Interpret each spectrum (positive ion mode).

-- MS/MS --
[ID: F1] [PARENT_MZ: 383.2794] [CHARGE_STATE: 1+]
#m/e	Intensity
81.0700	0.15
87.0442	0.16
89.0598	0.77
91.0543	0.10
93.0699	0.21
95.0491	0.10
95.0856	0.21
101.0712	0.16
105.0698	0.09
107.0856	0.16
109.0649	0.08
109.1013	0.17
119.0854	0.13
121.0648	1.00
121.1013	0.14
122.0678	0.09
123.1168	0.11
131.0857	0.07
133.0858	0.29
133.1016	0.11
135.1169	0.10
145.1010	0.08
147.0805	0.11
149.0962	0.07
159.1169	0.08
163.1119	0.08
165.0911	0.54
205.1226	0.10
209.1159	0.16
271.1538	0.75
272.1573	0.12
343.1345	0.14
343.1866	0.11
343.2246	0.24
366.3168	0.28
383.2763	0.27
By mass alone: 109.1013 C8H13+, 95.0856 C7H11+, 93.0699 C7H9+, 89.0598 C4H9O2+, 87.0442 C4H7O2+. Possible markers: 89.0598 (polyethylene glycol unit). No confident formula. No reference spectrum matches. Eluted at 10.4 min.

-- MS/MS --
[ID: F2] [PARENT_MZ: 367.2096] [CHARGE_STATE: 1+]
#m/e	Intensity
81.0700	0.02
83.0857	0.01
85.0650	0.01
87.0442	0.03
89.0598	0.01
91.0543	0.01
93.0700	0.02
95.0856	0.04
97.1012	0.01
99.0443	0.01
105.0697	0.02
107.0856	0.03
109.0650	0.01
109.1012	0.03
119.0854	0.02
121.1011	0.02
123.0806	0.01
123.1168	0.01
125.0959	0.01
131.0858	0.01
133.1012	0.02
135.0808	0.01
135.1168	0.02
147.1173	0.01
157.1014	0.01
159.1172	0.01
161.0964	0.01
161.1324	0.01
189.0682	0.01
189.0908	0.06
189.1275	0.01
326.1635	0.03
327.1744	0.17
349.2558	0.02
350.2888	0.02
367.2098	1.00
By mass alone: 121.1011 C9H13+, 109.1012 C8H13+, 107.0856 C8H11+, 95.0856 C7H11+, 87.0442 C4H7O2+. No confident formula. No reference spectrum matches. Eluted at 10.4 min.

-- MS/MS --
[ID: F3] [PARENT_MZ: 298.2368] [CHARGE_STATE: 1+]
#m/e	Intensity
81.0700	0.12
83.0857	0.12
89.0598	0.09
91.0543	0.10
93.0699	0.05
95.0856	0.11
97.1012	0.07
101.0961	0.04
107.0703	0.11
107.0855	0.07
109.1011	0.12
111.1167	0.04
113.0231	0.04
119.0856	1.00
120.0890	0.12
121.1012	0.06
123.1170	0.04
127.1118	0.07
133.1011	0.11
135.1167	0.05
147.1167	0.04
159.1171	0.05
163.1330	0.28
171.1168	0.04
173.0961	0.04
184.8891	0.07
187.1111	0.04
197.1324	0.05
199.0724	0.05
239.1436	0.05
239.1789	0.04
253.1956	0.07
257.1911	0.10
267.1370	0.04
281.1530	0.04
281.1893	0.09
By mass alone: 163.1330 C8H19O3+, 109.1011 C8H13+, 95.0856 C7H11+, 83.0857 C6H11+, 81.0700 C6H9+. No confident formula. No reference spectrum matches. Eluted at 10.4 min.

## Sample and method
Source given for the study: environmental samples
Mass spectrometer: Q Exactive
Study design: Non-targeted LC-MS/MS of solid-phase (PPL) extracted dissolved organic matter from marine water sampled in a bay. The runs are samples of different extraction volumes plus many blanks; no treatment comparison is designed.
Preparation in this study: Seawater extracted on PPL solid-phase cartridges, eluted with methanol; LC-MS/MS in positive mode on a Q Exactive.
Method: positive mode
Material: seawater dissolved organic matter
Extract: PPL solid-phase extraction
Dataset: Marine DOM Hawaii K-Bay Survey
